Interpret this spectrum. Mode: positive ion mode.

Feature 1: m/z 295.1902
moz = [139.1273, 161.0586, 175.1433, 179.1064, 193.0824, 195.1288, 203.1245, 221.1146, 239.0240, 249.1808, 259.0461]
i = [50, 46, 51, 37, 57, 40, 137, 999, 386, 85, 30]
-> Ion formula probably C17H27O4+. Much of the strong signal is not assigned to this ion. Elutes at 20.8 min.

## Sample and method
Organism: Thalassiosira pseudonana
Acquired on: Thermo Scientific LTQ FT Ultra
Sample metadata: extract: 90:10 water:acetonitrile; method: reverse phase LC, LTQ FT Ultra, ESI positive
Title: MetaboLights MTBLS144 - GNPS Dissolved organic matter produced by Thalassiosira pseudonana
Keywords: Thalassiosira pseudonana
